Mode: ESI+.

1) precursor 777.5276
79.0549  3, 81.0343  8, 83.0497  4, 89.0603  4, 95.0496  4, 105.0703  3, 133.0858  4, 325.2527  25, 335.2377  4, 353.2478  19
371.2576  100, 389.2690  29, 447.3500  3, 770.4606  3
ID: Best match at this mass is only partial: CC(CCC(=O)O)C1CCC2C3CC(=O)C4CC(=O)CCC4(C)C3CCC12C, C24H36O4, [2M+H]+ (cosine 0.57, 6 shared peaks). Formula: undetermined. Retention 5.9 min.

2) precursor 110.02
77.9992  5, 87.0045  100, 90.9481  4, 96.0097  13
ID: Reads as magnesium adduct ion (MgC2H4N3O+). Confidence 0.92. Retention 6.1 min.

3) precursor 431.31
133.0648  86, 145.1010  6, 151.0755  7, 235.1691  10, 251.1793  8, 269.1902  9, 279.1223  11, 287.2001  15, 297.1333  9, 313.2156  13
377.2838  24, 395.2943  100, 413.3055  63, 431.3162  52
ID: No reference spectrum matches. Formula: undetermined. Fragments with one fitting formula: 151.0755 C9H11O2+, 145.1010 C11H13+. Retention 5.8 min.

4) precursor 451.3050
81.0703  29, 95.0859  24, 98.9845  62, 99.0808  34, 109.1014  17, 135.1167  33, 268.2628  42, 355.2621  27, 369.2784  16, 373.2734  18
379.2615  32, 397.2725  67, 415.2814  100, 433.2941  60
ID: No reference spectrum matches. Formula: undetermined. Fragments with one fitting formula: 135.1167 C10H15+, 109.1014 C8H13+, 99.0808 C6H11O+, 95.0859 C7H11+, 81.0703 C6H9+. Retention 5.8 min.

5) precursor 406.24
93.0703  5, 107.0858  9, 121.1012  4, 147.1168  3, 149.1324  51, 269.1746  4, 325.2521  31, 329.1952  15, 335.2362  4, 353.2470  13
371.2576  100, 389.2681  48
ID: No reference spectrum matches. Formula: undetermined. Fragments with one fitting formula: 149.1324 C11H17+, 107.0858 C8H11+. Retention 5.9 min.

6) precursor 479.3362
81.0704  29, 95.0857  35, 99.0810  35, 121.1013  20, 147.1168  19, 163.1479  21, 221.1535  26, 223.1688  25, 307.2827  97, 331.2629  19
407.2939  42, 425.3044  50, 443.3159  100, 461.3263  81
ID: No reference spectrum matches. Formula: undetermined. Fragments with one fitting formula: 163.1479 C12H19+, 147.1168 C11H15+, 121.1013 C9H13+, 99.0810 C6H11O+, 95.0857 C7H11+, 81.0704 C6H9+. Retention 6.1 min.

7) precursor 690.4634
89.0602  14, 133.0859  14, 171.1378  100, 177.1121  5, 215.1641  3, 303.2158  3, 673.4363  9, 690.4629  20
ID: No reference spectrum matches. Formula: undetermined. Fragments with one fitting formula: 171.1378 C10H19O2+, 133.0859 C6H13O3+, 89.0602 C4H9O2+. Retention 5.7 min.

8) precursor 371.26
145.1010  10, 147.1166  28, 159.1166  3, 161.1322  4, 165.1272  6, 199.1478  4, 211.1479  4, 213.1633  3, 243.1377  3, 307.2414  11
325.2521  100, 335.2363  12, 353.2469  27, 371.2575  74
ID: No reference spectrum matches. Formula: undetermined. Fragments with one fitting formula: 165.1272 C11H17O+, 147.1166 C11H15+, 145.1010 C11H13+. Retention 5.8 min.

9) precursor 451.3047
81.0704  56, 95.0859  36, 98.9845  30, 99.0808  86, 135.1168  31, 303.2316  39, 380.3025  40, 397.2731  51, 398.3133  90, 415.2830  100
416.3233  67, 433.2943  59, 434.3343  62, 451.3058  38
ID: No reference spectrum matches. Formula: undetermined. Fragments with one fitting formula: 135.1168 C10H15+, 99.0808 C6H11O+, 95.0859 C7H11+, 81.0704 C6H9+. Retention 6.0 min.

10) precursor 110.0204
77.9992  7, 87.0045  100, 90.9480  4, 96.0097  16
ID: Reads as magnesium adduct ion (MgC2H4N3O+). Confidence 0.92. Retention 5.8 min.

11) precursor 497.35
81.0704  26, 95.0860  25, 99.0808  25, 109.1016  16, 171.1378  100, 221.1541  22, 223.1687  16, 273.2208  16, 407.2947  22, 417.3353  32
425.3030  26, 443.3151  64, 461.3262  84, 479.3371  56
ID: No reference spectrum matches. Formula: undetermined. Fragments with one fitting formula: 171.1378 C10H19O2+, 109.1016 C8H13+, 99.0808 C6H11O+, 95.0860 C7H11+, 81.0704 C6H9+. Retention 5.9 min.

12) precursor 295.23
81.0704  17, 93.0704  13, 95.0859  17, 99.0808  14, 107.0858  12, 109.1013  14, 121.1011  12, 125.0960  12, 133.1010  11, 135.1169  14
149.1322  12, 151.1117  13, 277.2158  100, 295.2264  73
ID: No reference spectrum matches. Formula: undetermined. Fragments with one fitting formula: 95.0859 C7H11+, 93.0704 C7H9+, 81.0704 C6H9+. Retention 5.9 min.

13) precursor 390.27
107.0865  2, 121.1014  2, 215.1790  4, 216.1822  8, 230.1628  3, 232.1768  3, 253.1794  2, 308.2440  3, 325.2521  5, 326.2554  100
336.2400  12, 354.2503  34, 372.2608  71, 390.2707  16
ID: Best ion formula, uncertain: C24H37O4+. The selected precursor is its M+1 isotope peak. Retention 5.8 min.

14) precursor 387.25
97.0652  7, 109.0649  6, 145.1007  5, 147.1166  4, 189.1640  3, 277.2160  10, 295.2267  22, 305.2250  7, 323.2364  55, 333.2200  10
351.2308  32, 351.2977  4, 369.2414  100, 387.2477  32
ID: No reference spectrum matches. Formula: undetermined. Fragments with one fitting formula: 145.1007 C11H13+, 109.0649 C7H9O+, 97.0652 C6H9O+. Retention 5.9 min.

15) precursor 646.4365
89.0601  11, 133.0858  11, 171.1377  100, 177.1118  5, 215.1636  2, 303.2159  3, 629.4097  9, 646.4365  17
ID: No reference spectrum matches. Formula: undetermined. Fragments with one fitting formula: 171.1377 C10H19O2+, 133.0858 C6H13O3+, 89.0601 C4H9O2+. Retention 5.7 min.

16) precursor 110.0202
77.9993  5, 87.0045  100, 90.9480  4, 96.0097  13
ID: Reads as magnesium adduct ion (MgC2H4N3O+). Confidence 0.92. Retention 5.7 min.

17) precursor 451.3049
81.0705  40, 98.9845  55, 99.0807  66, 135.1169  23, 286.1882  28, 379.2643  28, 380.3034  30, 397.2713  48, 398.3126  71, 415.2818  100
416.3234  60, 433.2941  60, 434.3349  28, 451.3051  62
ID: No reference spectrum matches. Formula: undetermined. Fragments with one fitting formula: 135.1169 C10H15+, 99.0807 C6H11O+, 81.0705 C6H9+. Retention 5.9 min.

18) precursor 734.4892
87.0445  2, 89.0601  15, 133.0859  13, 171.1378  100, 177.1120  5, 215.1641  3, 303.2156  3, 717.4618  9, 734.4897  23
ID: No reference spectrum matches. Formula: undetermined. Fragments with one fitting formula: 171.1378 C10H19O2+, 133.0859 C6H13O3+, 89.0601 C4H9O2+. Retention 5.7 min.

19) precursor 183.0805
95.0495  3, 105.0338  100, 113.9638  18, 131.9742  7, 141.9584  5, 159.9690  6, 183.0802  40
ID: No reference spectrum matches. Formula: undetermined. Retention 6.1 min.

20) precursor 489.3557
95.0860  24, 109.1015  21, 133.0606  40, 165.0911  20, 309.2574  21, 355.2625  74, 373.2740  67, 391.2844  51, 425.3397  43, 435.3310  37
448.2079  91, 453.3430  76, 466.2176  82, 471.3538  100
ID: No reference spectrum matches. Formula: undetermined. Fragments with one fitting formula: 109.1015 C8H13+, 95.0860 C7H11+. Retention 5.8 min.

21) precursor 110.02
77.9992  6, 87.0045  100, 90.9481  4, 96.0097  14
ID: Reads as magnesium adduct ion (MgC2H4N3O+). Confidence 0.92. Retention 5.9 min.

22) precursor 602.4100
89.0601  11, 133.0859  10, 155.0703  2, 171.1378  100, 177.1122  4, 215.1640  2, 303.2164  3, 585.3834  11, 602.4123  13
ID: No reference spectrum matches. Formula: undetermined. Fragments with one fitting formula: 171.1378 C10H19O2+, 133.0859 C6H13O3+, 89.0601 C4H9O2+. Retention 5.8 min.

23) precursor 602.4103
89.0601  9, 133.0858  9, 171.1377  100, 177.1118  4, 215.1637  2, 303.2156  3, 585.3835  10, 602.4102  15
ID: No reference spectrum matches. Formula: undetermined. Fragments with one fitting formula: 171.1377 C10H19O2+, 133.0858 C6H13O3+, 89.0601 C4H9O2+. Retention 5.7 min.

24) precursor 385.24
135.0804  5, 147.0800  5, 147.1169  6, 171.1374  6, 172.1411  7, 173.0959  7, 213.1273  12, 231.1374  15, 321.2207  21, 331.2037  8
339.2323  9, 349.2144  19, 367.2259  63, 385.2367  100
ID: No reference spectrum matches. Formula: undetermined. Fragments with one fitting formula: 147.1169 C11H15+, 135.0804 C9H11O+. Retention 5.5 min.

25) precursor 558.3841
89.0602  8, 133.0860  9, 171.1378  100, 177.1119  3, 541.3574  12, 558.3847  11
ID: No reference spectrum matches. Formula: undetermined. Fragments with one fitting formula: 171.1378 C10H19O2+, 133.0860 C6H13O3+, 89.0602 C4H9O2+. Retention 5.7 min.

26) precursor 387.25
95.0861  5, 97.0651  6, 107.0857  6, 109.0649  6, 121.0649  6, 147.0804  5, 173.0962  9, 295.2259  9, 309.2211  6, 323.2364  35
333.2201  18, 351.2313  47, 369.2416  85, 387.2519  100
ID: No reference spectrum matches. Formula: undetermined. Fragments with one fitting formula: 121.0649 C8H9O+, 109.0649 C7H9O+, 107.0857 C8H11+, 97.0651 C6H9O+, 95.0861 C7H11+. Retention 6.1 min.

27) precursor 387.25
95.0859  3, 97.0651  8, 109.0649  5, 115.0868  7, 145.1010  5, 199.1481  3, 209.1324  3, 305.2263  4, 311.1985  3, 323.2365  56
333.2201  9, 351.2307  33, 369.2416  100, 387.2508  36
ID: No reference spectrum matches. Formula: undetermined. Fragments with one fitting formula: 115.0868 C5H11N2O+, 109.0649 C7H9O+, 97.0651 C6H9O+. Retention 5.8 min.

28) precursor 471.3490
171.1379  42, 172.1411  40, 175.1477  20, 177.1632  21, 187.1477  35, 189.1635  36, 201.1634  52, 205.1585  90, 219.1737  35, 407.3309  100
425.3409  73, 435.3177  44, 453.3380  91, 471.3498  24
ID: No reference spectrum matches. Formula: undetermined. Fragments with one fitting formula: 171.1379 C10H19O2+. Retention 5.5 min.

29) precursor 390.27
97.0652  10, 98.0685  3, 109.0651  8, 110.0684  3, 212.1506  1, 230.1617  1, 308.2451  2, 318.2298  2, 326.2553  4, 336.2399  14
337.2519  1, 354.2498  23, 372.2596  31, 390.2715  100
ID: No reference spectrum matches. Formula: undetermined. Fragments with one fitting formula: 109.0651 C7H9O+, 97.0652 C6H9O+. Retention 5.6 min.

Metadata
Source: Homo sapiens
Instrument: Q Exactive
Material: feces
Method: Q Exactive
Data set: AMG SeedGrant
